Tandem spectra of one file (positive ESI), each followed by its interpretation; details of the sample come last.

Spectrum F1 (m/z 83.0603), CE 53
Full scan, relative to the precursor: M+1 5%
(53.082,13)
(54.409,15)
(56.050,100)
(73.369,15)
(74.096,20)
Ion C4H7N2+, likely [M+H]+ of C4H6N2; structure open. Confidence 0.77. RT = 765 s.
Possible structures for C4H6N2 [M+H]+ (probability): Fomepizole, Cc1cn[nH]c1, p=37% | 1-Methylimidazole, Cn1ccnc1, p=13% | 4-methylimidazole, Cc1cnc[nH]1, p=5% | none of these, p=45%
Annotated peaks: 56.050: C3H6N+ (HCN lost)

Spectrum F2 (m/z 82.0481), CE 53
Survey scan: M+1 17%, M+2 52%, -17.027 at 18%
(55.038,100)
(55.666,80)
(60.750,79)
The ion is C4H5N2+. The selected precursor is its M+1 isotope peak. RT = 755 s

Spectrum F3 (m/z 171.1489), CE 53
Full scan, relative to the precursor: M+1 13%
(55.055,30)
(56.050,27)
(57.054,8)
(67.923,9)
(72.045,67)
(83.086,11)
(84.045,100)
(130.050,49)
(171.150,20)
[M+H]+ of C9H18N2O; best candidate, uncertain: 3-Cyclohexyl-1,1-dimethylurea, CN(C)C(=O)NC1CCCCC1. Confidence 0.51. RT = 755 s.
Possible structures for C9H18N2O [M+H]+ (probability): 3-Cyclohexyl-1,1-dimethylurea, CN(C)C(=O)NC1CCCCC1, p=51% | none of these, p=49%
Annotated peaks: 171.150: C9H19N2O+ precursor | 84.045: C4H6NO+ (C5H13N lost) | 83.086: C6H11+ (C3H8N2O lost) | 72.045: C3H6NO+ (C6H13N lost) | 56.050: C3H6N+ | 55.055: C4H7+

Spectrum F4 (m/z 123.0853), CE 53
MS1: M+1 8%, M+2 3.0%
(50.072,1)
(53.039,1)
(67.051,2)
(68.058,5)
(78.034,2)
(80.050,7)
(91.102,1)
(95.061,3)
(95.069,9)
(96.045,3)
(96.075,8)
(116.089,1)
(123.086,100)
Losses from the precursor: HCN to 96.075. RT = 748 s

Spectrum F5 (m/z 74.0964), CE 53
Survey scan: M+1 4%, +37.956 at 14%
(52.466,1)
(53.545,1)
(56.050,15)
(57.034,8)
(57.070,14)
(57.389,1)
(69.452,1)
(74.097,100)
Tentative composition C4H12N+. RT = 748 s

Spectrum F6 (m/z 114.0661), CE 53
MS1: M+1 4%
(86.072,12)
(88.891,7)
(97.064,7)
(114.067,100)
Ion C4H8N3O+, likely [M+H]+ of C4H7N3O; structure open. Confidence 0.77. RT = 748 s.
Possible structures for C4H7N3O [M+H]+ (probability): Creatinine, CN1CC(=O)NC1=N, p=27% | none of these, p=73%
Annotated peaks: 114.067: C4H8N3O+ precursor | 86.072: C3H8N3+ (CO lost)

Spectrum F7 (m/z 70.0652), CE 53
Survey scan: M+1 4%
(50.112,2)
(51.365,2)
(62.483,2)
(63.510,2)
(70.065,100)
The ion is C4H8N+. This scan alone may not settle the call. RT = 759 s

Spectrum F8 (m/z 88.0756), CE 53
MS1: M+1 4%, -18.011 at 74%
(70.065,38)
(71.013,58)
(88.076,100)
Ion C4H10NO+, likely [M+H]+ of C4H9NO; structure open. RT = 761 s

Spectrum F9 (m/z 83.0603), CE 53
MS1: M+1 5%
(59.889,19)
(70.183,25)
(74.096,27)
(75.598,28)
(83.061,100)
The ion is C4H7N2+. This scan alone may not settle the call. RT = 758 s

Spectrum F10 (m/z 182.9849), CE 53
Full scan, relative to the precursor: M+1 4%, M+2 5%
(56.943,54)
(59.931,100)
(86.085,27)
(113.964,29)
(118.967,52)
Likely inorganic or metal-containing ion. Confidence 0.65. RT = 762 s

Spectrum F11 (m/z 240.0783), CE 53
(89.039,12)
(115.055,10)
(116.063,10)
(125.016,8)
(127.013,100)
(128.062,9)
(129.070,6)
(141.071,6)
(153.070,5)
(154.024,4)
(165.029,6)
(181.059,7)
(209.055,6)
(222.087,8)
The ion is C12H15ClNO2+. This scan alone may not settle the call. Much of the strong signal is not assigned to this ion. The spectrum may be mixed. RT = 745 s

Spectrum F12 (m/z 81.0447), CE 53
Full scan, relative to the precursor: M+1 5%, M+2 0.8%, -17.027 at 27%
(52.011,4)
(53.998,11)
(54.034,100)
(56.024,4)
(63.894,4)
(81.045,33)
Ion C4H5N2+, likely [M+H]+ of C4H4N2; structure open. Confidence 0.71. RT = 761 s.
Possible structures for C4H4N2 [M+H]+ (probability): Pyrimidine, c1cncnc1, p=37% | Pyrazine, c1cnccn1, p=16% | Pyridazine, c1ccnnc1, p=5% | none of these, p=42%
Annotated peaks: 81.045: C4H5N2+ precursor | 54.034: C3H4N+ (HCN lost)

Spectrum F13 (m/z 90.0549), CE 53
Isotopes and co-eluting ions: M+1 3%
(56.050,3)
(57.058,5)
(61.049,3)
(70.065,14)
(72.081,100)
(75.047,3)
The ion is C3H8NO2+. Much of the strong signal is not assigned to this ion. RT = 755 s

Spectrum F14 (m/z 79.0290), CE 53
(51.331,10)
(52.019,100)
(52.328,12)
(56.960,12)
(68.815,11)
Ion C4H3N2+, likely [M+H]+ of C4H2N2; structure open. This scan alone may not settle the call. Confidence 0.78. RT = 748 s.
Annotated peaks: 52.019: C3H2N+ (HCN lost)

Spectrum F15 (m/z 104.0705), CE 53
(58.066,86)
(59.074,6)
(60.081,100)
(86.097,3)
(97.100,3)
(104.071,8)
Ion C4H10NO2+, likely [M+H]+ of C4H9NO2; structure open. Confidence 0.74. The spectrum may be mixed. RT = 755 s.
Annotated peaks: 104.071: C4H10NO2+ precursor | 60.081: C3H10N+ (CO2 lost) | 58.066: C3H8N+ (CH2O2 lost)

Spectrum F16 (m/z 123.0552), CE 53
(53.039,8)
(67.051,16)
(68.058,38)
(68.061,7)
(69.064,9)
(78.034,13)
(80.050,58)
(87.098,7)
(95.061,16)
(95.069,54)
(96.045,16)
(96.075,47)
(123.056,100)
Best structure, with high confidence: Nicotinamide, NC(=O)c1cccnc1 (C6H6N2O, [M+H]+). The spectrum may be mixed. RT = 745 s

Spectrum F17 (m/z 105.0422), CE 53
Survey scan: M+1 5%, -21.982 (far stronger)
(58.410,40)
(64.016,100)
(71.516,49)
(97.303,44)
Tentative composition C4H6N2Na+. Another ion of the same compound would help confirm this. RT = 751 s

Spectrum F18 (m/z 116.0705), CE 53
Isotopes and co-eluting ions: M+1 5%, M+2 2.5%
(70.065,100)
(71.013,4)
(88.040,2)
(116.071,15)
Ion C5H10NO2+, likely [M+H]+ of C5H9NO2; structure open. Likely class: Carboxylic acids and derivatives. Confidence 0.77. RT = 745 s.
Possible structures for C5H9NO2 [M+H]+ (probability): Proline, O=C(O)C1CCCN1, p=34% | none of these, p=66%
Annotated peaks: 116.071: C5H10NO2+ precursor | 70.065: C4H8N+ (CH2O2 lost)

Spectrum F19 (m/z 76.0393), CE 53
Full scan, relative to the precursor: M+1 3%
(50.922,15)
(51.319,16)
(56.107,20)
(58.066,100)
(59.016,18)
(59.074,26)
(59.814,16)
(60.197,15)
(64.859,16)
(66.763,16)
The ion is C2H6NO2+. Much of the strong signal is not assigned to this ion. RT = 745 s

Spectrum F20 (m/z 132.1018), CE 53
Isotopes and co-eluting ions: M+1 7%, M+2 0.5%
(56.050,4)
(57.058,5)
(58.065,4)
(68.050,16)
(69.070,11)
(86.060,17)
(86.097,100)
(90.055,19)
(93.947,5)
Tentatively Leucine, CC(C)CC(N)C(=O)O or a related isomer (C6H13NO2, [M+H]+). Likely class: Carboxylic acids and derivatives. Confidence 0.54. RT = 748 s.
Possible structures for C6H13NO2 [M+H]+ (probability): Leucine, CC(C)CC(N)C(=O)O, p=54% | Isoleucine, CCC(C)C(N)C(=O)O, p=6% | none of these, p=40%
Annotated peaks: 90.055: C3H8NO2+ (C3H6 lost) | 86.097: C5H12N+ (CH2O2 lost) | 86.060: C4H8NO+ (C2H6O lost) | 69.070: C5H9+ (CH5NO2 lost) | 68.050: C4H6N+ (C2H8O2 lost) | 58.065: C3H8N+ (C3H6O2 lost)

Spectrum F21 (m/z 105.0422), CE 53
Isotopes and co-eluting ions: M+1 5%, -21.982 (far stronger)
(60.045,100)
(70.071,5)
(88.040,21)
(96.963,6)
Tentative composition C4H6N2Na+. Another ion of the same compound would help confirm this. Much of the strong signal is not assigned to this ion. RT = 752 s

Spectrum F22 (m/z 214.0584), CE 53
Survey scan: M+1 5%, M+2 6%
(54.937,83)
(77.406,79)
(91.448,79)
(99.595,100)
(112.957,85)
The ion is C6H13KN3O3+. Another ion of the same compound would help confirm this. Much of the strong signal is not assigned to this ion. RT = 762 s

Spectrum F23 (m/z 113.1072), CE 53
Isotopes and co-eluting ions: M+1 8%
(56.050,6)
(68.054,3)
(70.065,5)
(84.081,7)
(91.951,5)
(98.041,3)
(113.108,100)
[M+H]+ of C6H12N2; best candidate, uncertain: 1,4-Diazabicyclo[2.2.2]octane, C1CN2CCN1CC2. Confidence 0.51. RT = 755 s.
Possible structures for C6H12N2 [M+H]+ (probability): 1,4-Diazabicyclo[2.2.2]octane, C1CN2CCN1CC2, p=51% | none of these, p=49%
Annotated peaks: 113.108: C6H13N2+ precursor | 84.081: C5H10N+ (CH3N lost) | 70.065: C4H8N+ (C2H5N lost) | 56.050: C3H6N+ (C3H7N lost)

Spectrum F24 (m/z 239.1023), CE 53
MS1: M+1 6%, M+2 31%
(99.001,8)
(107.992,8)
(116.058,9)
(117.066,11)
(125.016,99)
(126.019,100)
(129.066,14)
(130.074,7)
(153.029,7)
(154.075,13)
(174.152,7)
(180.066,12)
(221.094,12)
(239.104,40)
The ion is C13H17ClNO+. The selected precursor is its M+1 isotope peak. RT = 758 s

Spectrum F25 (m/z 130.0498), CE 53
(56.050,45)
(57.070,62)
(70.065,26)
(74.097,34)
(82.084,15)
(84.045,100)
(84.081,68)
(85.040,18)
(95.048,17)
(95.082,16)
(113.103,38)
Ion C5H8NO3+, likely [M+H]+ of C5H7NO3; structure open. The spectrum may be mixed. RT = 759 s

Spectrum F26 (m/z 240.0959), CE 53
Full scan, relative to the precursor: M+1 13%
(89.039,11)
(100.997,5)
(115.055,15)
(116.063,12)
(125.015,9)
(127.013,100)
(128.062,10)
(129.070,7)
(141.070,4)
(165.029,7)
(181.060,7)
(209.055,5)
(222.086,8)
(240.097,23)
The ion is C13H17ClNO+. The selected precursor is its M+2 isotope peak. RT = 751 s

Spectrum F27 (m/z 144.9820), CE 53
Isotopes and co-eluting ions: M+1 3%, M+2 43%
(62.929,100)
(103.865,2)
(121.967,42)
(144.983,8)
Likely inorganic or metal-containing ion. This scan alone may not settle the call. Confidence 0.78. RT = 751 s

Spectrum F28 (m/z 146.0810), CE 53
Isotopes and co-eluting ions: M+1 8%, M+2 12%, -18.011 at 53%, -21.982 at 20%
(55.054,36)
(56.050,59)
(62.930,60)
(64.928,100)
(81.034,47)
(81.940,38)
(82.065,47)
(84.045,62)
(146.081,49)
Tentative composition C6H12NO3+. Confidence 0.85. RT = 745 s.
Possible structures for C6H11NO3 [M+H]+ (probability): 3,4-dihydroxypiperidine-3-carbaldehyde, O=CC1(O)CNCCC1O, p=11% | 2-amino-3-(hydroxymethyl)cyclobutane-1-carboxylic acid, NC1C(CO)CC1C(=O)O, p=6% | 1-amino-3-hydroxy-2-methylcyclobutane-1-carboxylic acid, CC1C(O)CC1(N)C(=O)O, p=5% | none of these, p=78%
Annotated peaks: 146.081: C6H12NO3+ precursor | 84.045: C4H6NO+ (C2H6O2 lost) | 82.065: C5H8N+ (CH2O2 + H2O lost) | 81.034: C5H5O+ (CH7NO2 lost) | 56.050: C3H6N+ (C3H6O3 lost) | 55.054: C4H7+ (C2H5NO3 lost)

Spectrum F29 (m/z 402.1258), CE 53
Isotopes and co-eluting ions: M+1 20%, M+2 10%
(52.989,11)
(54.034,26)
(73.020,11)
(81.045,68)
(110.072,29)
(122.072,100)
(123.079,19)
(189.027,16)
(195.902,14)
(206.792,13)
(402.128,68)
Unassigned. RT = 755 s

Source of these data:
Species: Rattus norvegicus
Instrument: Thermo Q Exactive Orbitrap
Sample metadata: time: 3 weeks treatment; health: chronic social isolation (depression model); treatment: vehicle (saline); material: serum; group: Chronic social isolation; chromatography: HILIC; SeQuant ZIC-HILIC (150 x 2.1mm,5um)
Data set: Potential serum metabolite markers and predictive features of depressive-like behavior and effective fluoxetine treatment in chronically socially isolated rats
